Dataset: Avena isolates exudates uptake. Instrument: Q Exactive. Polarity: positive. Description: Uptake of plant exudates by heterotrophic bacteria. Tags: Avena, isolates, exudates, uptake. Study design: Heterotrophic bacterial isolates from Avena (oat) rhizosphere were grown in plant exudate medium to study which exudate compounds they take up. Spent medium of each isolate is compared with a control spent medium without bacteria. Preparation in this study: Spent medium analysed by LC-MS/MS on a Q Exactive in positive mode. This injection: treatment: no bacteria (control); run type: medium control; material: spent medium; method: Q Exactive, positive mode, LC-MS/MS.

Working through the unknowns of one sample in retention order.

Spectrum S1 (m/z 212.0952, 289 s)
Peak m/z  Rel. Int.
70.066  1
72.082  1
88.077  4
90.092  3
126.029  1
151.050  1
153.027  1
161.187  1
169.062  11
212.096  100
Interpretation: By mass alone: 90.092 C4H12NO+, 88.077 C4H10NO+, 72.082 C4H10N+, 70.066 C4H8N+.

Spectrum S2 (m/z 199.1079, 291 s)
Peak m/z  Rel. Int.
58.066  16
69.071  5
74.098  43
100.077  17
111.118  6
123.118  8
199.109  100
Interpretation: By mass alone: 100.077 C5H10NO+, 74.098 C4H12N+, 69.071 C5H9+.

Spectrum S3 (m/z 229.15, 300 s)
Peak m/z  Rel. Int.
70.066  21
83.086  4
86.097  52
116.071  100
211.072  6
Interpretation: By mass alone: 86.097 C5H12N+, 70.066 C4H8N+. Commonly read as 86.097 (leucine or isoleucine immonium), 70.066 (proline immonium), though other structures fit.

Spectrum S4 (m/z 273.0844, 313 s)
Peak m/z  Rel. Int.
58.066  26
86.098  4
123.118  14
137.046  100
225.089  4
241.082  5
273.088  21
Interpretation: Possibly a dimer of the ion at 137.046. By mass alone: 137.046 C5H5N4O+.

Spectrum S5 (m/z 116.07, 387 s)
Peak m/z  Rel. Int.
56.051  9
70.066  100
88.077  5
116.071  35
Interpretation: By mass alone: 88.077 C4H10NO+, 70.066 C4H8N+. Commonly read as 70.066 (proline immonium), though other structures fit.

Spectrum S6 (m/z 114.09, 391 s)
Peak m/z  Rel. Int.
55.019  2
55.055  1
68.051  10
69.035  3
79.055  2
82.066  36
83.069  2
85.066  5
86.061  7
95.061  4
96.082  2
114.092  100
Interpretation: By mass alone: 68.051 C4H6N+.

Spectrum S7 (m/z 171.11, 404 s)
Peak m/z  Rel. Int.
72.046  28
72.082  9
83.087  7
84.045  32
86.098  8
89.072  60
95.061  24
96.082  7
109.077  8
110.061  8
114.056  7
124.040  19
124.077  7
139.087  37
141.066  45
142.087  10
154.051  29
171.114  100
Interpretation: By mass alone: 96.082 C6H10N+, 89.072 C3H9N2O+, 86.098 C5H12N+, 72.082 C4H10N+.

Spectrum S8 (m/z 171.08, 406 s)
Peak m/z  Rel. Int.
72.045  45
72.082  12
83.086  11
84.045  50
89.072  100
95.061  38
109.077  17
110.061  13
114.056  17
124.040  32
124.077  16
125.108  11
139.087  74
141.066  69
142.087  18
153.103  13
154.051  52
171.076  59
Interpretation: By mass alone: 83.086 C6H11+.

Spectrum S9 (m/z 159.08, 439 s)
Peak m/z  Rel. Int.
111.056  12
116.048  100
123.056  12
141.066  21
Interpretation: No annotation.

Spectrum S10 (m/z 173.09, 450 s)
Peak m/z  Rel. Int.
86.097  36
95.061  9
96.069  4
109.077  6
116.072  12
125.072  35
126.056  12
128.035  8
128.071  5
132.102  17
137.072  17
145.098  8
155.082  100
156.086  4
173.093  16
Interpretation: Unknown.

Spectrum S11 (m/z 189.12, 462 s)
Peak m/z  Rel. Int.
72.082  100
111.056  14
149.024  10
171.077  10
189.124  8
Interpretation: Not annotated.

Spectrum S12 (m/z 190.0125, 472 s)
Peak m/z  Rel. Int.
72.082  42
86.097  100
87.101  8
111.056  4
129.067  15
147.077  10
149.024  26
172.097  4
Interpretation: Unassigned.

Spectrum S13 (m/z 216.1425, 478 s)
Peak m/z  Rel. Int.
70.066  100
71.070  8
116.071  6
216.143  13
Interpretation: Ion C10H19N2O3+, likely [M+H]+ of C10H18N2O3; structure open. Likely class: Carboxylic acids and derivatives. The selected precursor is its M+1 isotope peak.

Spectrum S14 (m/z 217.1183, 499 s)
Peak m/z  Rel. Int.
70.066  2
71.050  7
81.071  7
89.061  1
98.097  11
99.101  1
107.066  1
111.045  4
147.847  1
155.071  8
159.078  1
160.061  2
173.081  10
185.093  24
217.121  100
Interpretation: By mass alone: 111.045 C6H7O2+, 98.097 C6H12N+, 81.071 C6H9+, 71.050 C4H7O+.

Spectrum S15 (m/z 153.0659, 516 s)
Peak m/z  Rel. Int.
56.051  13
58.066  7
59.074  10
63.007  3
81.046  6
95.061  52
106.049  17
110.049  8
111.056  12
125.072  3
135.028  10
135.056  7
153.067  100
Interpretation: By mass alone: 125.072 C6H9N2O+, 111.056 C5H7N2O+, 95.061 C5H7N2+, 81.046 C4H5N2+, 58.066 C3H8N+.

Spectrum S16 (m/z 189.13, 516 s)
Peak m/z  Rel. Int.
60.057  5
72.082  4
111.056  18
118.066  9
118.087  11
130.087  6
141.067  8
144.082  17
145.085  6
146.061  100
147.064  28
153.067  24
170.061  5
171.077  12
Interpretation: Unknown.

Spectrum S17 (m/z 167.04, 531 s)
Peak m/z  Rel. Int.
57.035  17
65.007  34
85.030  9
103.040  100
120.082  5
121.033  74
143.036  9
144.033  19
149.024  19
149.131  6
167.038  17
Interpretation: By mass alone: 103.040 C4H7O3+.

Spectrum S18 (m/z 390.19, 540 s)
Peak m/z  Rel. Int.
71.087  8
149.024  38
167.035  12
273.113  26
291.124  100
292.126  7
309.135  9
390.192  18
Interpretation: By mass alone: 71.087 C5H11+.

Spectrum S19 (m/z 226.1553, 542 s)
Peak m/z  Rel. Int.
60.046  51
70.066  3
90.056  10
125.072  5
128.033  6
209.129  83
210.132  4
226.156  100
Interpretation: By mass alone: 125.072 C6H9N2O+, 90.056 C3H8NO2+.

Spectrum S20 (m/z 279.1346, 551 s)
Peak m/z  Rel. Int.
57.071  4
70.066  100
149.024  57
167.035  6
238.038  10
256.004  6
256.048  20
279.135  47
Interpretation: By mass alone: 70.066 C4H8N+. Commonly read as 70.066 (proline immonium), though other structures fit.

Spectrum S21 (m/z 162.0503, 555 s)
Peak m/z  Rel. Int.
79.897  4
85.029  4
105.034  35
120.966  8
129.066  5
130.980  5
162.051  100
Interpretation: No confident match or formula.

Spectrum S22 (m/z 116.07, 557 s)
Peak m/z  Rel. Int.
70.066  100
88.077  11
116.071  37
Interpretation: By mass alone: 88.077 C4H10NO+, 70.066 C4H8N+. Commonly read as 70.066 (proline immonium), though other structures fit.

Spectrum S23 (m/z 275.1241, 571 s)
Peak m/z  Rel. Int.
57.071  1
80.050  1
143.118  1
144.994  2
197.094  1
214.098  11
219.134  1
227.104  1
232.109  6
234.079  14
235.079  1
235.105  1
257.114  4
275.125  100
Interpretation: By mass alone: 80.050 C5H6N+, 57.071 C4H9+.

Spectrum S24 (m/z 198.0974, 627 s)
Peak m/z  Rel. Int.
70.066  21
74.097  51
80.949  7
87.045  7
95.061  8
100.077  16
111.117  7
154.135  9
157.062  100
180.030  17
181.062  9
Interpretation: By mass alone: 100.077 C5H10NO+, 74.097 C4H12N+, 70.066 C4H8N+. Commonly read as 70.066 (proline immonium), though other structures fit.

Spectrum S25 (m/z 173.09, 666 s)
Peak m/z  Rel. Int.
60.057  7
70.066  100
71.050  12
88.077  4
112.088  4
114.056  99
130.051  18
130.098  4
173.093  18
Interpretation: No confident match or formula.
